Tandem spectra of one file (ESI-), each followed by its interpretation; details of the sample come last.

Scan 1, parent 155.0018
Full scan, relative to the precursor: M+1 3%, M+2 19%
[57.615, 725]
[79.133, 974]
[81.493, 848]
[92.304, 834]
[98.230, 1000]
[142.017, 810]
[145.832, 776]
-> Best ion formula, uncertain: C3H7O5S-. This scan alone may not settle the call. Some main peaks are unassigned, so the spectrum may be mixed. It comes off at 0.0 min. CE 77.

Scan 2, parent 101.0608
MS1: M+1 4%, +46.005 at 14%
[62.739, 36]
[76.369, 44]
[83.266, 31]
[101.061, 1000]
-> Composition C5H9O2-; not identified further. This scan alone may not settle the call. It comes off at 0.0 min. CE 77.

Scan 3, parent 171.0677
[44.933, 364]
[65.014, 466] <C3HN2- loss of C6H6N2>
[102.968, 329]
[144.057, 613] <C8H6N3- loss of HCN>
[171.068, 1000] <C9H7N4- (precursor)>
-> Likely formula C9H8N4 ([M-H]-, ion C9H7N4-). (p = 0.90) The spectrum may be mixed. It comes off at 0.0 min. CE 77.
Candidates for C9H8N4 [M-H]-, with the chance of each: 8% C=C1CC(C)=NC(C#N)=C(C#N)N1; 4% 2-(6-methyl-1H-imidazo[4,5-b]pyridin-2-yl)acetonitrile, Cc1cnc2nc(CC#N)[nH]c2c1; 88% not listed

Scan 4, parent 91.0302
[50.004, 368] <C3N- loss of C2H3N>
[85.519, 111]
[91.030, 1000] <C5H3N2- (precursor)>
-> Likely formula C5H4N2 ([M-H]-, ion C5H3N2-). This scan alone may not settle the call. (p = 0.89). It comes off at 0.0 min. CE 77.
Candidates for C5H4N2 [M-H]-, with the chance of each: 39% Pyrrole-2-carbonitrile, N#Cc1ccc[nH]1; 6% 1H-pyrrole-3-carbonitrile, N#Cc1cc[nH]c1; 55% not listed

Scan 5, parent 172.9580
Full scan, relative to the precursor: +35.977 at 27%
[40.606, 53]
[76.970, 261] <CHO2S- loss of CH4O3S>
[94.697, 46]
[154.947, 1000] <C2H3O4S2- loss of H2O>
[165.441, 56]
-> Composition C2H5O5S2-; not identified further. This scan alone may not settle the call. (p = 0.91). It comes off at 0.1 min. CE 77.

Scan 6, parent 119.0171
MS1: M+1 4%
[59.967, 123]
[60.975, 174] <CHOS- loss of C3H6O>
[65.015, 32]
[76.970, 682] <CHO2S- loss of C3H6>
[101.007, 88] <C4H5OS- loss of H2O>
[117.001, 65]
[119.017, 1000] <C4H7O2S- (precursor)>
-> Best ion formula, uncertain: C4H7O2S-. Class: Sulfonyls. (p = 0.51). It comes off at 0.1 min. CE 77.

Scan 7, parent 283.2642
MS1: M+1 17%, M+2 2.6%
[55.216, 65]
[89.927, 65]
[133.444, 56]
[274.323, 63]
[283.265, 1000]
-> Composition C18H35O2-; not identified further. This scan alone may not settle the call. It comes off at 0.1 min. CE 77.

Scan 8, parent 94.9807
[76.970, 1000] <CHO2S- loss of H2O>
[94.981, 623] <CH3O3S- (precursor)>
-> Composition CH3O3S-; not identified further. This scan alone may not settle the call. (p = 0.98). It comes off at 0.1 min. CE 77.
Candidates for CH4O3S [M-H]-, with the chance of each: 22% Methanesulfonic acid, CS(=O)(=O)O; 5% C=S(=O)(O)O; 3% hydroxymethanesulfinic acid, O=S(O)CO; 70% not listed

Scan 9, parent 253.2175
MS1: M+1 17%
[66.958, 81]
[165.929, 92]
[209.155, 363] <C13H21O2- loss of C3H8>
[253.217, 1000] <C16H29O2- (precursor)>
-> A weak lead: FA 16:1, C16H30O2, [M-H]-. (p = 0.52). It comes off at 0.1 min. CE 77.

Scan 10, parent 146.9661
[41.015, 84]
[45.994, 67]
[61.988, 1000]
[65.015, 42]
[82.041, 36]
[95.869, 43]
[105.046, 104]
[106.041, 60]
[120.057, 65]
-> No annotation. It comes off at 0.1 min. CE 77.

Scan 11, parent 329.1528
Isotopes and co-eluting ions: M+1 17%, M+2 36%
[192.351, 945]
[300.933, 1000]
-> Composition C17H26ClO4-; not identified further. This ion alone may not settle the call. Some main peaks are unassigned, so the spectrum may be mixed. It comes off at 0.1 min. CE 77.

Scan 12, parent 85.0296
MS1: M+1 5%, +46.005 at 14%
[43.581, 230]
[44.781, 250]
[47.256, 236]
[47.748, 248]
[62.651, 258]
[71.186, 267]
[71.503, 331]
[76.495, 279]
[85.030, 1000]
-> Best ion formula, uncertain: C4H5O2-. This scan alone may not settle the call. Some main peaks are unassigned, so the spectrum may be mixed. It comes off at 0.1 min. CE 77.

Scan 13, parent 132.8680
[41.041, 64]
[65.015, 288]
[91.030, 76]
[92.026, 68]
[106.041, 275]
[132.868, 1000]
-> No confident match or formula. It comes off at 0.1 min. CE 77.

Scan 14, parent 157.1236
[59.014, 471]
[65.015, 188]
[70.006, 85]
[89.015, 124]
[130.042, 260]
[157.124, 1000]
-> Likely formula C9H18O2 ([M-H]-, ion C9H17O2-). The spectrum may be mixed. It comes off at 0.1 min. CE 77.

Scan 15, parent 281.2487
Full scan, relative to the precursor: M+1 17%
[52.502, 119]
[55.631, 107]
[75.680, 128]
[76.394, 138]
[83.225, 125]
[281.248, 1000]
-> Composition C18H33O2-; not identified further. This scan alone may not settle the call. It comes off at 0.1 min. CE 77.

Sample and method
Source: Escherichia coli
Acquired on: Thermo Orbitrap Exploris 240
Preparation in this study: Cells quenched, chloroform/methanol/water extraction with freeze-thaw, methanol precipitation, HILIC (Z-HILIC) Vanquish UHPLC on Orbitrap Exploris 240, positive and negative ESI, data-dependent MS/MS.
Dose: 4x MIC
Material: bacterial cell pellet
Strain: clinical isolate
Time: 0 h
Study: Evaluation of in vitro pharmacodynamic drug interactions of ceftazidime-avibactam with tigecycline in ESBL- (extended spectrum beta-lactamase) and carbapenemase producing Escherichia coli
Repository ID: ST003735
